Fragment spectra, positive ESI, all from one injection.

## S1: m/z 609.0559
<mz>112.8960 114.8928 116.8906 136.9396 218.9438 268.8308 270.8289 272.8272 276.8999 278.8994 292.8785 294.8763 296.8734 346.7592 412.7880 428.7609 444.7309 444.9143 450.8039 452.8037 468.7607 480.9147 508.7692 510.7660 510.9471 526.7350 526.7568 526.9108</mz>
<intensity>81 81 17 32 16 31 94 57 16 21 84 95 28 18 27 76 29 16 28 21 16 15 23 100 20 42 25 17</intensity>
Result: Reads as inorganic or metal-containing ion. RT = 0.4 min

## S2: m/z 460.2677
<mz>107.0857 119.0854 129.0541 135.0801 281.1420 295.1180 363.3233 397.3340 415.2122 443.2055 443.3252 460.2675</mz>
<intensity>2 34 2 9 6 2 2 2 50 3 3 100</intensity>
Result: Tentative composition C26H38NO6+. RT = 0.7 min.
Assigned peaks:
460.2675 = precursor
415.2122 = C24H31O6+ loss of C2H7N
295.1180 = C15H19O6+
281.1420 = C18H19NO2+•
135.0801 = C9H11O+
119.0854 = C9H11+

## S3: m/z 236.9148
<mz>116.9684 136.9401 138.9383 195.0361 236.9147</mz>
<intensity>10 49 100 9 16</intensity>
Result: Reads as inorganic or metal-containing ion. A better scan would help confirm this. RT = 0.4 min

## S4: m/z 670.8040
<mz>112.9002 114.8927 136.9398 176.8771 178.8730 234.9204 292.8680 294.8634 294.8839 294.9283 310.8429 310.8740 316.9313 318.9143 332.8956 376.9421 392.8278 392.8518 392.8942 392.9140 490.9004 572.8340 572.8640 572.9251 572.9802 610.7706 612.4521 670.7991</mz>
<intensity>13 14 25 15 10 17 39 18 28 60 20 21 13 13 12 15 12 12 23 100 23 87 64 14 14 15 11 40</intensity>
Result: Reads as inorganic or metal-containing ion. A better scan would help confirm this. RT = 0.5 min

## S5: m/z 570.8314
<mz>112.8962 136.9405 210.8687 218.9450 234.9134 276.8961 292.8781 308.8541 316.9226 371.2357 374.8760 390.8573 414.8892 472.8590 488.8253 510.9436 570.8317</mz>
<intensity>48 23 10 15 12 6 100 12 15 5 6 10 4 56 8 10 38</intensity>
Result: Reads as inorganic or metal-containing ion. RT = 0.5 min

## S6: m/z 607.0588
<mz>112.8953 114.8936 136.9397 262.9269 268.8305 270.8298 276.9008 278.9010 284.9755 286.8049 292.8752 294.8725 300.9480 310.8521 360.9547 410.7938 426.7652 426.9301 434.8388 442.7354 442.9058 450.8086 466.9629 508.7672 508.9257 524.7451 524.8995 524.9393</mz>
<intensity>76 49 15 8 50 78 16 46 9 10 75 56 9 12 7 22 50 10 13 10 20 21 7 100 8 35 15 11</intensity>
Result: Reads as inorganic or metal-containing ion. RT = 0.4 min

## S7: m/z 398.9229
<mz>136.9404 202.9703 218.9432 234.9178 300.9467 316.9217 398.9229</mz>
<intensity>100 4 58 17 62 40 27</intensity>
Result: Reads as inorganic or metal-containing ion. RT = 0.4 min

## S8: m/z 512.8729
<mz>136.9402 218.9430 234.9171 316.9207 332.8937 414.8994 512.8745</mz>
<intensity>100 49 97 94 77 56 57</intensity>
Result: Reads as inorganic or metal-containing ion. RT = 0.4 min

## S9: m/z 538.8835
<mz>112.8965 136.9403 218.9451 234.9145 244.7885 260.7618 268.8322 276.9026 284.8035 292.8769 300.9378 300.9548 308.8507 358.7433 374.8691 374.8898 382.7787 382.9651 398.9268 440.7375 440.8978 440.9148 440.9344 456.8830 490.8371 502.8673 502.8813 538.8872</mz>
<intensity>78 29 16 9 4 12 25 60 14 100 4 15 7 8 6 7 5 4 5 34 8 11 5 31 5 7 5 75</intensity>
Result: Reads as inorganic or metal-containing ion. RT = 0.4 min

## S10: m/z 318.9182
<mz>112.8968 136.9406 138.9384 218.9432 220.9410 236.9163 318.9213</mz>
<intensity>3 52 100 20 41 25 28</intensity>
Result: Reads as inorganic or metal-containing ion. RT = 0.4 min

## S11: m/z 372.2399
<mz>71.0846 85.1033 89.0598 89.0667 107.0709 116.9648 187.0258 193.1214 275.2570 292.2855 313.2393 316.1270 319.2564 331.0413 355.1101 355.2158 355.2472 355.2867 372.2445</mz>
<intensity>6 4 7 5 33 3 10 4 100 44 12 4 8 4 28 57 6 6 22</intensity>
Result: Tentatively 2-(2-dodecoxyethoxy)ethyl hydrogen sulfate, CCCCCCCCCCCCOCCOCCOS(=O)(=O)O or a related isomer (C16H34O6S, [M+NH4]+). RT = 0.9 min.
Ranked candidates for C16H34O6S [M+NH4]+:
60% 2-(2-dodecoxyethoxy)ethyl hydrogen sulfate, CCCCCCCCCCCCOCCOCCOS(=O)(=O)O
40% something else
Assigned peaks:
372.2445 = precursor
355.2158 = C16H35O6S+ loss of NH3
275.2570 = C16H35O3+ loss of H3NO3S
193.1214 = C12H17O2+
107.0709 = C4H11O3+
89.0598 = C4H9O2+
71.0846 = C5H11+

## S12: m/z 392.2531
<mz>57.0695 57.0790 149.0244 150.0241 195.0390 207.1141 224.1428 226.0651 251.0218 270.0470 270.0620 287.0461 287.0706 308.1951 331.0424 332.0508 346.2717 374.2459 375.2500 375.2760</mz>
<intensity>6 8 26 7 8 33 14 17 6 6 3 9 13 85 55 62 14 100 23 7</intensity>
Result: Tentative composition C21H34N3O4+. This spectrum alone may not be enough to confirm it. RT = 0.9 min.
Assigned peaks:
374.2459 = C21H32N3O3+ loss of H2O
308.1951 = C16H26N3O3+ loss of C5H8O
207.1141 = C11H15N2O2+
195.0390 = C8H7N2O4+
149.0244 = C8H5O3+
57.0695 = C4H9+

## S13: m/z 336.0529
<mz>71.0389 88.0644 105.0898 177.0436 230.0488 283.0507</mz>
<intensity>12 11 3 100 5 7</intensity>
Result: Reads as metal adduct ion. RT = 0.4 min

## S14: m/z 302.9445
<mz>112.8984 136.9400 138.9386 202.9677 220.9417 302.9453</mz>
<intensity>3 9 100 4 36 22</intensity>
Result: Reads as inorganic or metal-containing ion. RT = 0.4 min

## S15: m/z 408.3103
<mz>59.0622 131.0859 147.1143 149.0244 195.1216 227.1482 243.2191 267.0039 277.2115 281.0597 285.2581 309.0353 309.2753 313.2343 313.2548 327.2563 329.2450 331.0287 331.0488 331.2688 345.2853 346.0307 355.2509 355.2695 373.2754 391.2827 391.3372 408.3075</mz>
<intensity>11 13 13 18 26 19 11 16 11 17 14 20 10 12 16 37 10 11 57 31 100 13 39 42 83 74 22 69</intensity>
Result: Neutral losses: H2O + NH3 to 373.2754. By mass alone: 131.0859 C10H11+. RT = 0.9 min

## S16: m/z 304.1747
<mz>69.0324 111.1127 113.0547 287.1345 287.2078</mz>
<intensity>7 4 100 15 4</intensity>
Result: Tentative composition C14H26NO6+. Some main peaks are unassigned, so the spectrum may be mixed. RT = 0.3 min

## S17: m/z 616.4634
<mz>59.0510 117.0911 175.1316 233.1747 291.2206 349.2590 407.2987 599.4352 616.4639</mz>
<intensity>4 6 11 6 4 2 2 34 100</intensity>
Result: Tentatively PPG (10), CC(O)COC(C)COC(C)COC(C)COC(C)COC(C)COC(C)COC(C)COC(C)COC(C)CO (C30H62O11, [M+NH4]+). RT = 0.7 min.
Ranked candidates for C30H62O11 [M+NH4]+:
67% PPG (10), CC(O)COC(C)COC(C)COC(C)COC(C)COC(C)COC(C)COC(C)COC(C)COC(C)CO
11% CC(O)COC(C)COC(C)COC(C)COC(C)COCC(C)OCC(C)OCC(C)OCC(C)OCC(C)O
22% something else
Assigned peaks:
616.4639 = precursor
599.4352 = C30H63O11+ loss of NH3
291.2206 = C18H29NO2+•
233.1747 = C12H25O4+
117.0911 = C6H13O2+

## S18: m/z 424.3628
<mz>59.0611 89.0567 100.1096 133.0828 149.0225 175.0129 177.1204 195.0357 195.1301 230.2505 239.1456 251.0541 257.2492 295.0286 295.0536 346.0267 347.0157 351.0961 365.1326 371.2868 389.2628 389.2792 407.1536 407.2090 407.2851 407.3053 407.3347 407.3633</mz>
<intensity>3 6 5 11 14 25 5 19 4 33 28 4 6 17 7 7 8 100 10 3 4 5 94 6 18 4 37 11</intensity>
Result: Tentative composition C22H50NO6+. This spectrum alone may not be enough to confirm it. Some main peaks are unassigned, so the spectrum may be mixed. RT = 0.9 min

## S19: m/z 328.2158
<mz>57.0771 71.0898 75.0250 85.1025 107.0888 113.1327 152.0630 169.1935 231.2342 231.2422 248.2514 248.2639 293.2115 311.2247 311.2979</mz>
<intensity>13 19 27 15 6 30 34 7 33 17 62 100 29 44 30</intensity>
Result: Neutral losses: HPO3 to 248.2514. By mass alone: 113.1327 C8H17+, 85.1025 C6H13+. RT = 0.9 min

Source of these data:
Source: Homo sapiens
Study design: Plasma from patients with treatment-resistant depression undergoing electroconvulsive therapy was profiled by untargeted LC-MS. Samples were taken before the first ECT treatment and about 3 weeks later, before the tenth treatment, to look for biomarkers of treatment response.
Material: blood plasma
Treatment: electroconvulsive therapy
Time: about 3 weeks, before tenth ECT
Method: QTOF positive mode
Clinical group: treatment-resistant depression
Project: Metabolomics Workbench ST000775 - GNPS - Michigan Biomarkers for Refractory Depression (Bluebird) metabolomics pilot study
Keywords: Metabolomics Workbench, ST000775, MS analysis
